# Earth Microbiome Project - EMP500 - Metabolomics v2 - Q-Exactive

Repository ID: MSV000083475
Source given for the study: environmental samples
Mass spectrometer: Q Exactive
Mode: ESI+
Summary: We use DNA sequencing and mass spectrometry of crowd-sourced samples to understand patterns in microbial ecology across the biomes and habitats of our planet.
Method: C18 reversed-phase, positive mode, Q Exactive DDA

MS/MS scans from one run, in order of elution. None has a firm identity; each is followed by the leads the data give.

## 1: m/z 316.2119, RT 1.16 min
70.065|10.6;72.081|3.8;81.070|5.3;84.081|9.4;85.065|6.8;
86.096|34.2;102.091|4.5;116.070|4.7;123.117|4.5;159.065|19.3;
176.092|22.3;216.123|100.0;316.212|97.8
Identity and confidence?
[M+H]+ of C16H29NO5; best candidate, uncertain: COC(=O)CCC(=O)OCCN1C(C)(C)CC(O)CC1(C)C. Class: Fatty Acyls. Confidence 0.59.
Chance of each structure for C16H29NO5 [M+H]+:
COC(=O)CCC(=O)OCCN1C(C)(C)CC(O)CC1(C)C (59%)
C=C(CC(=O)OC)OOCCN1C(C)(C)CC(O)CC1(C)C (4%)
something else (37%)
Assigned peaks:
316.212 C16H30NO5+ precursor
216.123 C10H18NO4+
176.092 C7H14NO4+
159.065 C7H11O4+
123.117 C9H15+
116.070 C5H10NO2+
102.091 C5H12NO+
86.096 C5H12N+
85.065 C5H9O+
84.081 C5H10N+
81.070 C6H9+
70.065 C4H8N+

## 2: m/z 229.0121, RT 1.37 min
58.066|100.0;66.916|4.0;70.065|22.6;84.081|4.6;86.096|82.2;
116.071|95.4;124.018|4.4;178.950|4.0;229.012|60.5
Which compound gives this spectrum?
Unknown.

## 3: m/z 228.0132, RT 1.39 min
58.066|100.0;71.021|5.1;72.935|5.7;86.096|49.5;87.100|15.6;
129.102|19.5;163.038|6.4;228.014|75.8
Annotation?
Unassigned.

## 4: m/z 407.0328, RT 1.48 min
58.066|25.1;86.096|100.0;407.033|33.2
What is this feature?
Likely formula C15H24Br2N2O ([M+H]+, ion C15H25Br2N2O+). Confidence 0.80.
Chance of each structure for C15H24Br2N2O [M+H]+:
Aplysamine-1, CN(C)CCCOc1c(Br)cc(CCN(C)C)cc1Br (46%)
CNCCCc1cc(Br)c(OCCCN(C)C)c(Br)c1 (in silico) (3%)
something else (51%)
Assigned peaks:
407.033 C15H25Br2N2O+ precursor
86.096 C5H12N+
58.066 C3H8N+

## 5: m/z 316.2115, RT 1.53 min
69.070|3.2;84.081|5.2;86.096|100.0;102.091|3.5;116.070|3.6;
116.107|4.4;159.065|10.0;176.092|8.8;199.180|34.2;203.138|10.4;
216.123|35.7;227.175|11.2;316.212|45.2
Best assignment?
Likely formula C16H29NO5 ([M+H]+, ion C16H30NO5+). A better scan would help confirm this. Confidence 0.92.
Chance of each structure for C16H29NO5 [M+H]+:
COC(=O)CCC(=O)OCCN1C(C)(C)CC(O)CC1(C)C (44%)
C=C(CC(=O)OC)OOCCN1C(C)(C)CC(O)CC1(C)C (5%)
COC(=O)CCC(=O)OCCN1C(C)(C)CCC(O)C1(C)C (3%)
something else (48%)
Assigned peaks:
316.212 C16H30NO5+ precursor
216.123 C10H18NO4+
176.092 C7H14NO4+
159.065 C7H11O4+
116.107 C6H14NO+
86.096 C5H12N+
84.081 C5H10N+

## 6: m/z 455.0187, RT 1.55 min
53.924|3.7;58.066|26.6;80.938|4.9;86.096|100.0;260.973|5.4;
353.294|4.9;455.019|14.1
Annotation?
Low-mass fragments fit 86.096 C5H12N+, 58.066 C3H8N+. Often a marker: 86.096 (leucine or isoleucine immonium); isomers are possible.

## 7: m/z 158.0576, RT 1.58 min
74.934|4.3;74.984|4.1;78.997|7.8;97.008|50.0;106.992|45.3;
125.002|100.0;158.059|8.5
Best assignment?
Composition C8H9NNaO+; not identified further. This ion alone may not settle the call. Some main peaks are unassigned, so the spectrum may be mixed.

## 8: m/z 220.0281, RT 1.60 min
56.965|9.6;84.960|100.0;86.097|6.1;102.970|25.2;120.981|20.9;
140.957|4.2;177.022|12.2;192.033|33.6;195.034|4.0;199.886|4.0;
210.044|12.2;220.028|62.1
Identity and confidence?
Likely calcium adduct ion: CaC9H10NO3+. Confidence 0.86.

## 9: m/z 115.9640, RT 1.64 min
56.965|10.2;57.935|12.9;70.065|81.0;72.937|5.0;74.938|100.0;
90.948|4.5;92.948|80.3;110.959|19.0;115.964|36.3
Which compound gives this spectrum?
Likely nickel adduct ion: NiC2H4NO+. Confidence 0.82.

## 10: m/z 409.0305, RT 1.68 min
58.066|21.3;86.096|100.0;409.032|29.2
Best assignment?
Low-mass fragments fit 86.096 C5H12N+, 58.066 C3H8N+. Often a marker: 86.096 (leucine or isoleucine immonium); isomers are possible.

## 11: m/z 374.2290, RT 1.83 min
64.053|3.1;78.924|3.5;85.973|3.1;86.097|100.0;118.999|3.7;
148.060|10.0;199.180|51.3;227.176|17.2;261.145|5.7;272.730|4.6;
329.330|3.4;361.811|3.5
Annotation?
[M+H]+ of C17H31N3O6; a weak lead is Ile-Leu-Glu, CCC(C)C(N)C(=O)NC(CC(C)C)C(=O)NC(CCC(=O)O)C(=O)O or something close to it. Confidence 0.50.
Chance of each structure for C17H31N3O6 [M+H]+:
Ile-Ile-Glu, CCC(C)C(N)C(=O)NC(C(=O)NC(CCC(=O)O)C(=O)O)C(C)CC (6%)
Leu-Leu-Glu, CC(C)CC(N)C(=O)NC(CC(C)C)C(=O)NC(CCC(=O)O)C(=O)O (6%)
Ile-Leu-Glu, CCC(C)C(N)C(=O)NC(CC(C)C)C(=O)NC(CCC(=O)O)C(=O)O (5%)
something else (83%)
Assigned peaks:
261.145 C11H21N2O5+
227.176 C12H23N2O2+
199.180 C11H23N2O+
148.060 C5H10NO4+
86.097 C5H12N+

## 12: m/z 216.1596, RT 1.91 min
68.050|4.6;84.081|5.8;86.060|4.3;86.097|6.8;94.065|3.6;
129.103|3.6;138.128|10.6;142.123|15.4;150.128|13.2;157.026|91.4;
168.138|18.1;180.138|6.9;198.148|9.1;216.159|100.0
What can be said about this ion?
Composition C11H22NO3+; not identified further.

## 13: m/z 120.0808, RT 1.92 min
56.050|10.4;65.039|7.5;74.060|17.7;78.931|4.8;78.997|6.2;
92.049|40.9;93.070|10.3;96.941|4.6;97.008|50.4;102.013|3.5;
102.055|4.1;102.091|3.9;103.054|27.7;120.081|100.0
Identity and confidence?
Composition C8H10N+; not identified further. Confidence 1.00.
Assigned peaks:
120.081 C8H10N+ precursor
103.054 C8H7+ (NH3 lost)
93.070 C7H9+ (HCN lost)
92.049 C6H6N+ (C2H4 lost)
65.039 C5H5+ (C3H5N lost)
56.050 C3H6N+ (C5H4 lost)

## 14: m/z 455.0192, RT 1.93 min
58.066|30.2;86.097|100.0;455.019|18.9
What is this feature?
Low-mass fragments fit 86.097 C5H12N+, 58.066 C3H8N+. Often a marker: 86.097 (leucine or isoleucine immonium); isomers are possible.

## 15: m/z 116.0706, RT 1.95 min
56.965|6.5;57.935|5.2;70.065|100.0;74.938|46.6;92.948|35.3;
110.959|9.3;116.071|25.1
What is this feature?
Likely Proline, O=C(O)C1CCCN1 (C5H9NO2, [M+H]+). Confidence 0.72.
Chance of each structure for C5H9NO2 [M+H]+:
Proline, O=C(O)C1CCCN1 (72%)
something else (28%)
Assigned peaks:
116.071 C5H10NO2+ precursor
70.065 C4H8N+ pyrrolinium (proline/pyrrolidine immonium)

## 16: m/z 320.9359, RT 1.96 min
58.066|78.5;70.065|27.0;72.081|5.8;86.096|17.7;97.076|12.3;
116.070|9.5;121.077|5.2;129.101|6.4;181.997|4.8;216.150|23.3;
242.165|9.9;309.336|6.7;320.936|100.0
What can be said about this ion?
Low-mass fragments fit 116.070 C5H10NO2+, 97.076 C5H9N2+, 86.096 C5H12N+, 72.081 C4H10N+, 70.065 C4H8N+. Often a marker: 86.096 (leucine or isoleucine immonium), 70.065 (proline immonium); isomers are possible.

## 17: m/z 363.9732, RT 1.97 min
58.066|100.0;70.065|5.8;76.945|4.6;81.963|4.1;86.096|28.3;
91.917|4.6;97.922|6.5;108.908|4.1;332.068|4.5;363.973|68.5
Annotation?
Low-mass fragments fit 86.096 C5H12N+, 70.065 C4H8N+. Often a marker: 86.096 (leucine or isoleucine immonium); isomers are possible.

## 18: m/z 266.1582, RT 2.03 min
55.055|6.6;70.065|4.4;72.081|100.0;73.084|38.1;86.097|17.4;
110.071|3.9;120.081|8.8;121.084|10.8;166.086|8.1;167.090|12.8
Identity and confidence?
[M+H]+ of C14H20N2O3; a weak lead is Valylphenylalanine, CC(C)C(N)C(=O)NC(Cc1ccccc1)C(=O)O or something close to it. The selected precursor is its M+1 isotope peak. Confidence 0.66.

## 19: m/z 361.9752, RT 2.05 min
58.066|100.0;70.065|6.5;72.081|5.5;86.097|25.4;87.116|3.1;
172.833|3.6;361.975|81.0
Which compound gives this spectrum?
Likely formula C13H17Br2NO ([M+H]+, ion C13H18Br2NO+). Confidence 0.79.
Assigned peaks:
361.975 C13H18Br2NO+ precursor
86.097 C5H12N+
72.081 C4H10N+
70.065 C4H8N+
58.066 C3H8N+

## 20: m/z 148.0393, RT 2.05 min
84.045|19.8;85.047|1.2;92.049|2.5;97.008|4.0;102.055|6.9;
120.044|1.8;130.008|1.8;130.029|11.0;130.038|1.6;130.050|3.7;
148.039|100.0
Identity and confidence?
Composition C8H6NO2+; not identified further.

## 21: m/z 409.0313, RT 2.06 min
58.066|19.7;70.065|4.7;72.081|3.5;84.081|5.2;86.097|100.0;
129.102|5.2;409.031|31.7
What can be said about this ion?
Formula candidates: C18H19BrClN2O2+ (score 0.72, explains 100%); C20H13N2O4S2+ (score 0.21, explains 100%). The first would be C18H18BrClN2O2 as [M+H]+. Under C18H19BrClN2O2+: peaks explained: 129.102 C6H13N2O+, 86.097 C5H12N+, 84.081 C5H10N+, 70.065 C4H8N+, 58.066 C3H8N+.

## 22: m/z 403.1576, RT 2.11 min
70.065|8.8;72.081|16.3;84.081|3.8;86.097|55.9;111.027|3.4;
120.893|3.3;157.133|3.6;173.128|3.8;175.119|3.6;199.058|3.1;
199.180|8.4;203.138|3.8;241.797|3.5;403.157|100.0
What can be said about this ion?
Low-mass fragments fit 173.128 C8H17N2O2+, 157.133 C8H17N2O+, 86.097 C5H12N+, 84.081 C5H10N+, 72.081 C4H10N+, 70.065 C4H8N+. Often a marker: 86.097 (leucine or isoleucine immonium), 70.065 (proline immonium); isomers are possible.

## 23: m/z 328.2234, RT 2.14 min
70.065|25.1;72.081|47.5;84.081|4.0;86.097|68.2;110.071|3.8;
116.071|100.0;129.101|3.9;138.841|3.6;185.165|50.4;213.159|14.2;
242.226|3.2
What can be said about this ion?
[M+H]+ of C16H29N3O4; a weak lead is Leu-Val-Pro, CC(C)CC(N)C(=O)NC(C(=O)N1CCCC1C(=O)O)C(C)C or something close to it. Class: Carboxylic acids and derivatives. Confidence 0.52.
Chance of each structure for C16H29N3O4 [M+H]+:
Ile-Val-Pro, CCC(C)C(N)C(=O)NC(C(=O)N1CCCC1C(=O)O)C(C)C (10%)
Val-Ile-Pro, CCC(C)C(NC(=O)C(N)C(C)C)C(=O)N1CCCC1C(=O)O (8%)
Leu-Val-Pro, CC(C)CC(N)C(=O)NC(C(=O)N1CCCC1C(=O)O)C(C)C (6%)
Val-Leu-Pro, CC(C)CC(NC(=O)C(N)C(C)C)C(=O)N1CCCC1C(=O)O (4%)
something else (72%)
Assigned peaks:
213.159 C11H21N2O2+
185.165 C10H21N2O+
116.071 C5H10NO2+
86.097 C5H12N+
72.081 C4H10N+
70.065 C4H8N+

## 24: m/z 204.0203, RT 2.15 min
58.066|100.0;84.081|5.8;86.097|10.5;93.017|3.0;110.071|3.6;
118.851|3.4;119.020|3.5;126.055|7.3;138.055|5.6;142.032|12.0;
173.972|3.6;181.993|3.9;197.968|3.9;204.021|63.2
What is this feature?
Low-mass fragments fit 126.055 C6H8NO2+.

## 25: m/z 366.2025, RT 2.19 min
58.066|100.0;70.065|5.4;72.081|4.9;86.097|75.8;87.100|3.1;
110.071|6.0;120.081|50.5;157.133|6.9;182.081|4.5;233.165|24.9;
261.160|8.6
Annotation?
[M+H]+ of C18H27N3O5; a weak lead is Phe-Leu-Ser, CC(C)CC(NC(=O)C(N)Cc1ccccc1)C(=O)NC(CO)C(=O)O or something close to it. Confidence 0.52.
Chance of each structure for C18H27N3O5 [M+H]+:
Phe-Ile-Ser, CCC(C)C(NC(=O)C(N)Cc1ccccc1)C(=O)NC(CO)C(=O)O (17%)
Phe-Leu-Ser, CC(C)CC(NC(=O)C(N)Cc1ccccc1)C(=O)NC(CO)C(=O)O (17%)
Leu-Phe-Ser, CC(C)CC(N)C(=O)NC(Cc1ccccc1)C(=O)NC(CO)C(=O)O (3%)
something else (63%)
Assigned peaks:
261.160 C15H21N2O2+
233.165 C14H21N2O+
182.081 C9H12NO3+
157.133 C8H17N2O+
120.081 C8H10N+
110.071 C5H8N3+
86.097 C5H12N+
72.081 C4H10N+
70.065 C4H8N+
58.066 C3H8N+

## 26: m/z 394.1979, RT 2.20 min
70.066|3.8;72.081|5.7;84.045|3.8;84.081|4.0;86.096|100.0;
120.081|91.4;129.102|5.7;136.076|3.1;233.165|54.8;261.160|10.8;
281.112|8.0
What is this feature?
[M+H]+ of C19H27N3O6; a weak lead is Ile-Phe-Asp, CCC(C)C(N)C(=O)NC(Cc1ccccc1)C(=O)NC(CC(=O)O)C(=O)O or something close to it. Confidence 0.52.
Chance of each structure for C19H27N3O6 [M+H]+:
Ile-Phe-Asp, CCC(C)C(N)C(=O)NC(Cc1ccccc1)C(=O)NC(CC(=O)O)C(=O)O (52%)
Leu-Phe-Asp, CC(C)CC(N)C(=O)NC(Cc1ccccc1)C(=O)NC(CC(=O)O)C(=O)O (9%)
something else (39%)
Assigned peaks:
281.112 C13H17N2O5+
261.160 C15H21N2O2+
233.165 C14H21N2O+
129.102 C6H13N2O+
120.081 C8H10N+
86.096 C5H12N+
72.081 C4H10N+

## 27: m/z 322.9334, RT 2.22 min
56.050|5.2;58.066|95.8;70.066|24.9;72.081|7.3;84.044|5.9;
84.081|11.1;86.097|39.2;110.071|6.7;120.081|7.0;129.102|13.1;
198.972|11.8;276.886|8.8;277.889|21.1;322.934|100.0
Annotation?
Low-mass fragments fit 120.081 C8H10N+, 110.071 C5H8N3+, 86.097 C5H12N+, 84.081 C5H10N+, 84.044 C4H6NO+, 72.081 C4H10N+, 70.066 C4H8N+. Often a marker: 86.097 (leucine or isoleucine immonium), 70.066 (proline immonium); isomers are possible.

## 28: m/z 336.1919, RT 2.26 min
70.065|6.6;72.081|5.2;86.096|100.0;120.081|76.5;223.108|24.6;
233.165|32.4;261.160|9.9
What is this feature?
[M+H]+ of C17H25N3O4; a weak lead is Leu-Phe-Gly, CC(C)CC(N)C(=O)NC(Cc1ccccc1)C(=O)NCC(=O)O or something close to it. Class: Polypeptides. Confidence 0.52.
Chance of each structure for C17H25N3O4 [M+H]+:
Leu-Phe-Gly, CC(C)CC(N)C(=O)NC(Cc1ccccc1)C(=O)NCC(=O)O (38%)
Ile-Phe-Gly, CCC(C)C(N)C(=O)NC(Cc1ccccc1)C(=O)NCC(=O)O (7%)
something else (55%)
Assigned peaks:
261.160 C15H21N2O2+ (C2H5NO2 lost)
233.165 C14H21N2O+
223.108 C11H15N2O3+
120.081 C8H10N+
86.096 C5H12N+
72.081 C4H10N+
70.065 C4H8N+

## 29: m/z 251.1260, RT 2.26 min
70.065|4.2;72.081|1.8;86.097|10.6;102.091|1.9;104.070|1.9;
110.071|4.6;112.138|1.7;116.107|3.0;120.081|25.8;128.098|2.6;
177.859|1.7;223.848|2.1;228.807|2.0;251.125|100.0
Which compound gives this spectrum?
Low-mass fragments fit 120.081 C8H10N+, 116.107 C6H14NO+, 110.071 C5H8N3+, 104.070 C4H10NO2+, 102.091 C5H12NO+, 86.097 C5H12N+, 72.081 C4H10N+, 70.065 C4H8N+. Often a marker: 120.081 (phenylalanine immonium), 110.071 (histidine immonium), 86.097 (leucine or isoleucine immonium); isomers are possible.
